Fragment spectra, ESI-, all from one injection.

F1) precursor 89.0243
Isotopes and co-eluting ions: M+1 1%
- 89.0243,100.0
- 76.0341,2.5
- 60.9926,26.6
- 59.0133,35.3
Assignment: Likely formula C3H6O3 ([M-H]-, ion C3H5O3-). Retention 2180 s.
Chance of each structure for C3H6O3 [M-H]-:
oxetane-2,2-diol, OC1(O)CCO1 0.22
2-(hydroxymethyl)oxiran-2-ol, OCC1(O)CO1 0.10
Methoxyacetic acid, COCC(=O)O 0.10
something else 0.58
Peaks:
89.0243 = C3H5O3- (precursor)
60.9926 = CHO3-
59.0133 = C2H3O2-

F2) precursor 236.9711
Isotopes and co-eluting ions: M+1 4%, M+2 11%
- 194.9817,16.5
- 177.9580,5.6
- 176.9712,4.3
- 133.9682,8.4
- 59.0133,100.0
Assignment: Fragments with one fitting formula: 59.0133 C2H3O2-. Candidate ion formulas, none certain: C6H5O8S-, score 0.84. Top candidate: [M-H]- of C6H6O8S. Retention 2183 s.

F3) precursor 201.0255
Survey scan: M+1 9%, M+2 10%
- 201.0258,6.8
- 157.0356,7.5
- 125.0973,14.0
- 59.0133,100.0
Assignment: No annotation. Retention 2183 s.

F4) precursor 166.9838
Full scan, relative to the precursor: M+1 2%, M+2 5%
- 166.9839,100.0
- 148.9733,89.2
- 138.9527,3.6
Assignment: Likely inorganic or metal-containing ion. Retention 2184 s.

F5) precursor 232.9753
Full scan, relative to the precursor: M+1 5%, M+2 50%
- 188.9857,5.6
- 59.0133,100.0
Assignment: Fragments with one fitting formula: 59.0133 C2H3O2-. Candidate ion formulas, none certain: C7H5O7S-, score 0.46. Retention 2185 s.

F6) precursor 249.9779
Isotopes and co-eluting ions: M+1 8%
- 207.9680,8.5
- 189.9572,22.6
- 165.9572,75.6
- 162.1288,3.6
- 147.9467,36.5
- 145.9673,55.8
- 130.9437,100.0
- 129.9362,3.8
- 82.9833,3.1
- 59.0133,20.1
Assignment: Likely inorganic or metal-containing ion. Retention 2187 s.

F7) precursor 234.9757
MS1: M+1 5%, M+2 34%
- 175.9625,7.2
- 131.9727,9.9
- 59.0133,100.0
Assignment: Fragments with one fitting formula: 59.0133 C2H3O2-. Candidate ion formulas, none certain: C6H4ClN2O6-, score 0.17. Retention 2187 s.

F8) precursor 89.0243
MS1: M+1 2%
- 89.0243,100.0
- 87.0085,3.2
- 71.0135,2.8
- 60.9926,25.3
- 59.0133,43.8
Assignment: Likely formula C3H6O3 ([M-H]-, ion C3H5O3-). Retention 2188 s.
Chance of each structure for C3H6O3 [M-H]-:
3-hydroxypropionic acid, O=C(O)CCO 0.49
Dihydroxyacetone, O=C(CO)CO 0.14
oxetane-2,2-diol, OC1(O)CCO1 0.03
something else 0.34
Peaks:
89.0243 = C3H5O3- (precursor)
71.0135 = C3H3O2-
60.9926 = CHO3-
59.0133 = C2H3O2-

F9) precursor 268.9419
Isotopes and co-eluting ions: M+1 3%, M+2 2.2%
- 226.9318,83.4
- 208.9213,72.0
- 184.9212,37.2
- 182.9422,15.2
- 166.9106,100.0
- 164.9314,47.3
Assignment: Likely inorganic or metal-containing ion. Retention 2188 s.

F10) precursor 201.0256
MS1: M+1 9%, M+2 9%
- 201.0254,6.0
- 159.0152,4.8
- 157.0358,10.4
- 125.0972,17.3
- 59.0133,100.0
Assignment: Neutral losses: CO2 to 157.0358. Retention 2191 s.

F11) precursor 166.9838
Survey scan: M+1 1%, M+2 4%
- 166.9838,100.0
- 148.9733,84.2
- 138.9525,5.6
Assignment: Reads as iron adduct ion (FeC3H11O2S-). This scan alone may not settle the call. Retention 2192 s.

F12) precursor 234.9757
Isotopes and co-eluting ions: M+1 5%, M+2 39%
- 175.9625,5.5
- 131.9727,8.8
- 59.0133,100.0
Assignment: Fragments with one fitting formula: 59.0133 C2H3O2-. Candidate ion formulas, none certain: C6H4ClN2O6-, score 0.17. Retention 2195 s.

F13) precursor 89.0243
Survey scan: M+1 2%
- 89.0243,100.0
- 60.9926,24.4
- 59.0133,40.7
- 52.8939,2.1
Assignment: Ion formula probably C3H5O3-. Retention 2196 s.
Peaks:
89.0243 = C3H5O3- (precursor)
60.9926 = CHO3-
59.0133 = C2H3O2-

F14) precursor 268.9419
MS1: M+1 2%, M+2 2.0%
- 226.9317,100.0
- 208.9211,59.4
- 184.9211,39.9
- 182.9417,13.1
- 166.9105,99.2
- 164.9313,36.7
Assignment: Likely inorganic or metal-containing ion. Retention 2196 s.

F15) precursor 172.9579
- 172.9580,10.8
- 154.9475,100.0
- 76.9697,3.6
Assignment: Likely inorganic or metal-containing ion. Retention 2196 s.

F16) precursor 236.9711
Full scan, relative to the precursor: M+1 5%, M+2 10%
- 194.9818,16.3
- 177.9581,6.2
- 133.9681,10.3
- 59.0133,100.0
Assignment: Fragments with one fitting formula: 59.0133 C2H3O2-. Candidate ion formulas, none certain: C6H5O8S-, score 0.75. Top candidate: [M-H]- of C6H6O8S. Retention 2198 s.

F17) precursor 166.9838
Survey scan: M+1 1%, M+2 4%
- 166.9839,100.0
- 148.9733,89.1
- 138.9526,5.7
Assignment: Likely inorganic or metal-containing ion. Retention 2199 s.

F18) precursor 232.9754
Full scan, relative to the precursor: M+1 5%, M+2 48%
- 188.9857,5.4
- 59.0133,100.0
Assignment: Fragments with one fitting formula: 59.0133 C2H3O2-. Candidate ion formulas, none certain: C7H5O7S-, score 0.25. Retention 2200 s.

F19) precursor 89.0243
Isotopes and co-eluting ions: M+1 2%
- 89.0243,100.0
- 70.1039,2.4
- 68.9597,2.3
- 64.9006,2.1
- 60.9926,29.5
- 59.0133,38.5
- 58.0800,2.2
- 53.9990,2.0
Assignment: Likely formula C3H6O3 ([M-H]-, ion C3H5O3-). Retention 2203 s.
Chance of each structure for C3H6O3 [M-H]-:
3-hydroxypropionic acid, O=C(O)CCO 0.49
Dihydroxyacetone, O=C(CO)CO 0.14
oxetane-2,2-diol, OC1(O)CCO1 0.03
something else 0.34
Peaks:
89.0243 = C3H5O3- (precursor)
60.9926 = CHO3-
59.0133 = C2H3O2-

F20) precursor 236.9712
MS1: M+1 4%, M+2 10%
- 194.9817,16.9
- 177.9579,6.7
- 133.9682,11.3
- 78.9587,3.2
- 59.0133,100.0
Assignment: Fragments with one fitting formula: 59.0133 C2H3O2-. Candidate ion formulas, none certain: C6H5O8S-, score 0.71. Top candidate: [M-H]- of C6H6O8S. Retention 2206 s.

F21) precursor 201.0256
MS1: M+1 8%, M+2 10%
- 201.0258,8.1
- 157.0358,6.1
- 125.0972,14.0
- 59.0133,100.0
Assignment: Candidate ion formulas, none certain: C5H13O4S2-, score 0.14. Retention 2206 s.

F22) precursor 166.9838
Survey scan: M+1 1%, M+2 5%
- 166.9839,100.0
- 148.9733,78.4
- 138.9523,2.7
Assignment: Likely inorganic or metal-containing ion. Retention 2207 s.

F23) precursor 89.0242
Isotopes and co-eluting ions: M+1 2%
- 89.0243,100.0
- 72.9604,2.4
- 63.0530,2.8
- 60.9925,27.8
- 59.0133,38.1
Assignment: Likely formula C3H6O3 ([M-H]-, ion C3H5O3-). This scan alone may not settle the call. Retention 2210 s.
Chance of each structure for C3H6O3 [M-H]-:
3-hydroxypropionic acid, O=C(O)CCO 0.44
Dihydroxyacetone, O=C(CO)CO 0.12
oxetane-2,2-diol, OC1(O)CCO1 0.03
something else 0.41
Peaks:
89.0243 = C3H5O3- (precursor)
60.9925 = CHO3-
59.0133 = C2H3O2-

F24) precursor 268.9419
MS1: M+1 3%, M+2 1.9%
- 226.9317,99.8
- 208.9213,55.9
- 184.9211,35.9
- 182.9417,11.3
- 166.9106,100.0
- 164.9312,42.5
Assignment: Likely inorganic or metal-containing ion. Retention 2211 s.

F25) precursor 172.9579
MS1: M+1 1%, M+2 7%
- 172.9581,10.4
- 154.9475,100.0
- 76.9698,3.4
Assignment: Likely inorganic or metal-containing ion. Retention 2211 s.

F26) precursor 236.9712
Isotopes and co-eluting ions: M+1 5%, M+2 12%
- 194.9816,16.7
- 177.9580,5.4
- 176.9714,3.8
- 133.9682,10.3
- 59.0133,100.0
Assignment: Fragments with one fitting formula: 59.0133 C2H3O2-. Candidate ion formulas, none certain: C6H5O8S-, score 0.68. Top candidate: [M-H]- of C6H6O8S. Retention 2213 s.

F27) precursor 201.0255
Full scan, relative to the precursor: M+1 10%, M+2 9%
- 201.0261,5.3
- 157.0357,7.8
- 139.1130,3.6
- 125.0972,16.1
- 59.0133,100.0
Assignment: Not annotated. Retention 2213 s.

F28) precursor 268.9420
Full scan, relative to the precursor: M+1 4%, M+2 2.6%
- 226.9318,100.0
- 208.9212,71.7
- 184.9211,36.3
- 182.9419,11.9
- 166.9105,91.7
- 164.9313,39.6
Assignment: Likely inorganic or metal-containing ion. Retention 2218 s.

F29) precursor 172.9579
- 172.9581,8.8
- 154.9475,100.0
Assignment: Likely inorganic or metal-containing ion. Retention 2219 s.

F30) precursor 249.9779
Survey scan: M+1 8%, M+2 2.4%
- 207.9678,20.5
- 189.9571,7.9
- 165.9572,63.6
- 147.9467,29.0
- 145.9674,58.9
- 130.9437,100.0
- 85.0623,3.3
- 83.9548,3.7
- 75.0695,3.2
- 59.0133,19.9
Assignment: Likely inorganic or metal-containing ion. Retention 2219 s.

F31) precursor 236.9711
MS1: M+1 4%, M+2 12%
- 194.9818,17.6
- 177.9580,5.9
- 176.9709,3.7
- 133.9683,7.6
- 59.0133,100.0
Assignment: Fragments with one fitting formula: 59.0133 C2H3O2-. Candidate ion formulas, none certain: C6H5O8S-, score 0.63. Top candidate: [M-H]- of C6H6O8S. Retention 2221 s.

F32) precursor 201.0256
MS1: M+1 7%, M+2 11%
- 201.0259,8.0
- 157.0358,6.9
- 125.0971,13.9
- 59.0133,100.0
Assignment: No annotation. Retention 2221 s.

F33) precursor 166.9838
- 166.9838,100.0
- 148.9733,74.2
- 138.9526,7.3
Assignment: Reads as iron adduct ion (FeC3H11O2S-). This scan alone may not settle the call. Retention 2222 s.

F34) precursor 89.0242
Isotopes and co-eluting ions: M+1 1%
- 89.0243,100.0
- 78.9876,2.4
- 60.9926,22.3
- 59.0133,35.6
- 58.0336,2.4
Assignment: Likely formula C3H6O3 ([M-H]-, ion C3H5O3-). Retention 2226 s.
Chance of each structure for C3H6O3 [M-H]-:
2-methyloxirane-2,3-diol, CC1(O)OC1O 0.13
oxetane-2,2-diol, OC1(O)CCO1 0.10
Methoxyacetic acid, COCC(=O)O 0.09
something else 0.68
Peaks:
89.0243 = C3H5O3- (precursor)
60.9926 = CHO3-
59.0133 = C2H3O2-

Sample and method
Organism: Mus musculus
Acquired on: Thermo Exactive Plus Orbitrap
Sample metadata: material: bone marrow-derived macrophages; genotype: wild type; treatment: cystine starvation; time: 9 h; method: HILIC, negative mode; chromatography: HILIC; XBridge BEH Amide (150 x 2.1mm, 2.5um)
Dataset: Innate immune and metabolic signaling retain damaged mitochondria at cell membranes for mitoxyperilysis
